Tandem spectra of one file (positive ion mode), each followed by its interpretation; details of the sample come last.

spec = Spectrum(spectrum_id="F1", precursor_mz=127.0864, z="1+", mz=[56.9668, 58.0656, 59.0608, 68.0499, 69.0339, 83.0857, 85.0760, 86.0599, 111.0917, 127.0865], i=[5, 11, 57, 14, 14, 10, 92, 10, 11, 100], label=["", "C3H8N+", "C2H7N2+", "C4H6N+", "C4H5O+", "", "C4H9N2+", "C4H8NO+", "", "precursor"])
Assignment: Ion C6H11N2O+, likely [M+H]+ of C6H10N2O; structure open. (p = 0.88). Observed at 11.4 min.
Candidates for C6H10N2O [M+H]+, with the chance of each: 2,4-dimethyl-4,5-dihydro-1H-pyrimidin-6-one, CC1=NC(C)CC(=O)N1 0.12; 2,5-dimethyl-4,5-dihydro-1H-pyrimidin-6-one, CC1=NCC(C)C(=O)N1 0.07; none of these 0.81

spec = Spectrum(spectrum_id="F2", precursor_mz=140.0817, z="1+", mz=[57.0451, 58.0655, 85.0760, 97.0398, 98.0599, 98.0713, 98.0963, 99.0917, 112.0869, 116.9719, 121.0763, 140.0818], i=[11, 10, 39, 6, 8, 40, 11, 34, 50, 100, 7, 37], label=["C2H5N2+", "C3H8N+", "C4H9N2+", "C4H5N2O+", "C5H8NO+", "C4H8N3+", "", "", "C5H10N3+", "", "", "precursor"])
Assignment: Ion C6H10N3O+, likely [M+H]+ of C6H9N3O; structure open. (p = 0.91). Observed at 11.4 min.
Candidates for C6H9N3O [M+H]+, with the chance of each: 1-(6-methyl-5H-1,2,4-triazin-2-yl)ethanone, CC(=O)N1C=NCC(C)=N1 0.12; none of these 0.88

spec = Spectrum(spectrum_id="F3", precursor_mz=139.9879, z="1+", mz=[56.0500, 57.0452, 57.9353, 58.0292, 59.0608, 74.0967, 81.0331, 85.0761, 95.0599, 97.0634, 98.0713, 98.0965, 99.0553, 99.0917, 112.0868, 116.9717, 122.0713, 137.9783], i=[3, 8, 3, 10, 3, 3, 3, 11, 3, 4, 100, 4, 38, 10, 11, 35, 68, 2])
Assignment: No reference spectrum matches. No confident formula. Observed at 11.4 min.

spec = Spectrum(spectrum_id="F4", precursor_mz=166.0975, z="1+", mz=[57.9189, 83.0606, 107.0603, 122.0713, 124.0870, 125.0722, 125.0822, 148.0868, 166.0973], i=[2, 11, 4, 28, 100, 5, 44, 6, 42], label=["", "C4H7N2+", "", "C6H8N3+", "C6H10N3+", "", "", "C8H10N3+", "precursor"])
Assignment: Ion C8H12N3O+, likely [M+H]+ of C8H11N3O; structure open. (p = 0.88). Observed at 11.5 min.
Candidates for C8H11N3O [M+H]+, with the chance of each: N-[(2-methylpyrimidin-4-yl)methyl]acetamide, CC(=O)NCc1ccnc(C)n1 0.05; CC(=O)Cc1cnc(C)nc1N (in silico) 0.05; Cc1ncc(CCC=O)c(N)n1 (in silico) 0.03; none of these 0.87

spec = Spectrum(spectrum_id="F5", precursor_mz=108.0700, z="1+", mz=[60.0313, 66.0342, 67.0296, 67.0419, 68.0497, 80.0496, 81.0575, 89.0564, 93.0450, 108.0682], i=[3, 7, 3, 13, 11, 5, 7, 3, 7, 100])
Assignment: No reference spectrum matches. No confident formula. Observed at 11.6 min.

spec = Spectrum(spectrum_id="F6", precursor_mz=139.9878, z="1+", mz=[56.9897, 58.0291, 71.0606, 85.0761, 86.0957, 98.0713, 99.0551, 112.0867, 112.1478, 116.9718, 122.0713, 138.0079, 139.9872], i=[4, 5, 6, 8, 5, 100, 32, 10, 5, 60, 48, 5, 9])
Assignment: Reads as inorganic or metal-containing ion. A better scan would help confirm this. (p = 0.78). Observed at 11.7 min.

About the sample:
MS platform: Q Exactive
This injection: run type: blank; method: C18 reversed-phase, positive mode, Q Exactive
Study: SEED - - part 1 Jan 2018
Keywords: SEED, Human
